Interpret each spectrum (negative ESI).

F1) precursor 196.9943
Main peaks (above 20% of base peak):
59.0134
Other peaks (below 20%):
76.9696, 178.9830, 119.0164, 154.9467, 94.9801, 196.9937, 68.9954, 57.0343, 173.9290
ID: Neutral losses: H2O to 178.9830. Formula candidates: C5H9O4S2- (91% of fragment height). If right, neutral C5H10O4S2, [M-H]-. If C5H9O4S2-: assigned ions: 178.9830 C5H7O3S2-, 154.9467 C2H3O4S2-, 119.0164 C4H7O2S-, 94.9801 CH3O3S-, 76.9696 CHO2S-, 59.0134 C2H3O2-. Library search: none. tR 7.8 min. Energy setting: 35.

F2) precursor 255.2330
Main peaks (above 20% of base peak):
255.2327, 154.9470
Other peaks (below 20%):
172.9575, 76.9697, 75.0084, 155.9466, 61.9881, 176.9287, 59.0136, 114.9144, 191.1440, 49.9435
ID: Composition C16H31O2-; not identified further. tR 7.8 min. Energy setting: 35.

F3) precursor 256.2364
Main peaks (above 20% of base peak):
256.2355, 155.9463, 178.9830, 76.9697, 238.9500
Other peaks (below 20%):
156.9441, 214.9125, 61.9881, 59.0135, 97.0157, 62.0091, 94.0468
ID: Composition C16H31O2-; not identified further. What was isolated is the M+1 isotope of that ion. The spectrum may be mixed. tR 7.9 min. Energy setting: 35.

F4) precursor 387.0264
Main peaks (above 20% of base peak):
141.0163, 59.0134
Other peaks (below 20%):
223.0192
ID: Reads as salt cluster ion (C10H15O10Na4-). tR 7.9 min. Energy setting: 35.

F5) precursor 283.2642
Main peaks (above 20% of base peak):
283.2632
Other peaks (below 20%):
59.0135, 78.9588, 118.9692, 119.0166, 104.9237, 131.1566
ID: C18H35O2-; most likely C18H36O2 as [M-H]-. No structure assigned. tR 7.9 min. Energy setting: 35.

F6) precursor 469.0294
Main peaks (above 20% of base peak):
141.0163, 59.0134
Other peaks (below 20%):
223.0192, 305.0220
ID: Reads as salt cluster ion (C12H18O12Na5-). tR 7.9 min. Energy setting: 35.

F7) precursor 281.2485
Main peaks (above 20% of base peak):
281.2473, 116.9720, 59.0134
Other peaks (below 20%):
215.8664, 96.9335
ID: Tentative composition C18H33O2-. A better scan would help confirm this. tR 7.9 min. Energy setting: 35.

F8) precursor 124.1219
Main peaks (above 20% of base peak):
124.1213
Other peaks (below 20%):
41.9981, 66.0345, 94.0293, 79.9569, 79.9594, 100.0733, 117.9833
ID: No confident formula. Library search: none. tR 7.9 min. Energy setting: 35.

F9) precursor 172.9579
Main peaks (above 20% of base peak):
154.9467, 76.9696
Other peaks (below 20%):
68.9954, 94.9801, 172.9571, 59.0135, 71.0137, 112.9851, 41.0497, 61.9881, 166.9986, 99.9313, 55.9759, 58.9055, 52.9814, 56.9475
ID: Reads as inorganic or metal-containing ion. tR 7.9 min. Energy setting: 35.

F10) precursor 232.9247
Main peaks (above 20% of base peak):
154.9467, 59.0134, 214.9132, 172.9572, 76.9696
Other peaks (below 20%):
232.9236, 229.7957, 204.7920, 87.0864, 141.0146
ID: Reads as inorganic or metal-containing ion. tR 7.9 min. Energy setting: 35.

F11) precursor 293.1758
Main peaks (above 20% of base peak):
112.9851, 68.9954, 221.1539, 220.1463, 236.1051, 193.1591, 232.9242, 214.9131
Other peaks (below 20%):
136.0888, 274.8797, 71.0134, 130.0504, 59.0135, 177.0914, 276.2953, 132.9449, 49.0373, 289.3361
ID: C17H25O4-; most likely C17H26O4 as [M-H]-. No structure assigned. Some main peaks are unassigned, so the spectrum may be mixed. The spectrum may be mixed. tR 7.9 min. Energy setting: 35.

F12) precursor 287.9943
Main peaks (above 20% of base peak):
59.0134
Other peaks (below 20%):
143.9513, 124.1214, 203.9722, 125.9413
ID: Small ions: 59.0134 C2H3O2-. Formula candidates: C8H8N3O5P2- (83% of fragment height). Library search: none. tR 7.9 min. Energy setting: 35.

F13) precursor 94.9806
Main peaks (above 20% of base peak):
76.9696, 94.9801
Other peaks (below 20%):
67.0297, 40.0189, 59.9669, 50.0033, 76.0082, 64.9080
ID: Reads as inorganic or metal-containing ion. tR 7.9 min. Energy setting: 35.

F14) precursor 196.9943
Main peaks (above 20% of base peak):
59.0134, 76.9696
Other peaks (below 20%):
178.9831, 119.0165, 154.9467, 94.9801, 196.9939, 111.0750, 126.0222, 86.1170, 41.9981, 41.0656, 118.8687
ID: Neutral losses: H2O to 178.9831. Formula candidates: C5H9O4S2- (80% of fragment height). If right, neutral C5H10O4S2, [M-H]-. If C5H9O4S2-: fragment formulas: 178.9831 C5H7O3S2-, 154.9467 C2H3O4S2-, 119.0165 C4H7O2S-, 94.9801 CH3O3S-, 76.9696 CHO2S-, 59.0134 C2H3O2-. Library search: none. tR 7.9 min. Energy setting: 35.

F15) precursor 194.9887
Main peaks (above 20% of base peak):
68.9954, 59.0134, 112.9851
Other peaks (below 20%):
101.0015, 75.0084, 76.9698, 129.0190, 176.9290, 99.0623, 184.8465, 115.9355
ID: No confident formula. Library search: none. tR 7.9 min. Energy setting: 35.

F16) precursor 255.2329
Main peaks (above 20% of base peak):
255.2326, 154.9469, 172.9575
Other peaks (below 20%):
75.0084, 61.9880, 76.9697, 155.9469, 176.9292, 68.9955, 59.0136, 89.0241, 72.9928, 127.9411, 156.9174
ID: Composition C16H31O2-; not identified further. tR 7.9 min. Energy setting: 35.

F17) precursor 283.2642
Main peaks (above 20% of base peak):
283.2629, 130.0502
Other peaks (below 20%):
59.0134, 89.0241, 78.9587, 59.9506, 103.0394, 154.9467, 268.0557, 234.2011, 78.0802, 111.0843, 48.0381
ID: Composition C18H35O2-; not identified further. tR 7.9 min. Energy setting: 35.

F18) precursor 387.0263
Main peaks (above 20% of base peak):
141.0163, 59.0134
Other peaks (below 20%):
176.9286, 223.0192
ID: Reads as salt cluster ion (C10H15O10Na4-). tR 7.9 min. Energy setting: 35.

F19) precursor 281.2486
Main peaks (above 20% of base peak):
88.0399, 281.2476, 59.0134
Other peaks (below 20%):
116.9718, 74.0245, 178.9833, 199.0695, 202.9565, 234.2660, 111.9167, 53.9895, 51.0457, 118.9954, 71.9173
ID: Tentative composition C18H33O2-. A better scan would help confirm this. Some main peaks are unassigned, so the spectrum may be mixed. tR 8.0 min. Energy setting: 35.

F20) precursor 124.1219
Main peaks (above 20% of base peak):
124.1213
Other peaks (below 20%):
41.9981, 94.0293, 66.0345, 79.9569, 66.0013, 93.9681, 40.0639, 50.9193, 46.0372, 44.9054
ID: No confident formula. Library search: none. tR 8.0 min. Energy setting: 35.

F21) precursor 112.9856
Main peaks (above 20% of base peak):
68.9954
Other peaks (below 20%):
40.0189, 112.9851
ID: Tentatively Trifluoroacetic acid, O=C(O)C(F)(F)F or a related isomer (C2HF3O2, [M-H]-). Class: Carboxylic acids and derivatives. tR 8.0 min. Energy setting: 35.
Candidates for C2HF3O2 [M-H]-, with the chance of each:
- 0.49 Trifluoroacetic acid, O=C(O)C(F)(F)F
- 0.51 not listed
Peak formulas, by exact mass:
- 68.9954 = CF3- (CO2 lost)
- 112.9851 = C2F3O2- precursor

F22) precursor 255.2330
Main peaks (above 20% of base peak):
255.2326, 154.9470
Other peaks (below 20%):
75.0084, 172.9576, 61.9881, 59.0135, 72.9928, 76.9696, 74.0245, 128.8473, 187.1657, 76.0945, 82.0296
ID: Composition C16H31O2-; not identified further. tR 8.0 min. Energy setting: 35.

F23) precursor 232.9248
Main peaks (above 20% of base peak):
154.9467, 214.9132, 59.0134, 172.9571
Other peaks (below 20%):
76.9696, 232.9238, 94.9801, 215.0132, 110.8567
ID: Reads as inorganic or metal-containing ion. tR 8.0 min. Energy setting: 35.

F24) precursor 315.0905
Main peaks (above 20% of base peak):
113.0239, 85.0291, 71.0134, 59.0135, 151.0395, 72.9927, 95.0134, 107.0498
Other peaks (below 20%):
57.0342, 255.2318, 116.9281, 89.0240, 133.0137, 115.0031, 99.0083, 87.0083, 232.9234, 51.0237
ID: Formula candidates: C14H19O6S- (84% of fragment height). If C14H19O6S-: fragment formulas: 151.0395 C8H7O3-, 133.0137 C4H5O5-, 115.0031 C4H3O4-, 113.0239 C5H5O3-, 107.0498 C7H7O-, 99.0083 C4H3O3-, 95.0134 C5H3O2-, 89.0240 C3H5O3-, 87.0083 C3H3O3-, 85.0291 C4H5O2-, 72.9927 C2HO3-, 71.0134 C3H3O2-, 59.0135 C2H3O2-, 57.0342 C3H5O-, 51.0237 C4H3-. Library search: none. tR 8.0 min. Energy setting: 35.

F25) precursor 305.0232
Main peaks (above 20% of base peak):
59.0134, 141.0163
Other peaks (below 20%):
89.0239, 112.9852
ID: Reads as salt cluster ion (C8H12O8Na3-). tR 8.0 min. Energy setting: 35.

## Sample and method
Sample origin: Homo sapiens
MS platform: Thermo Orbitrap Fusion Lumos Tribrid
This injection: method: HILIC negative; treatment: CD19 CAR T cell therapy; clinical group: leukemia, long-term responder to CD19 CAR T therapy; material: bone marrow serum; time: day 28 after CAR T infusion; sample source: Bone marrow serum
Data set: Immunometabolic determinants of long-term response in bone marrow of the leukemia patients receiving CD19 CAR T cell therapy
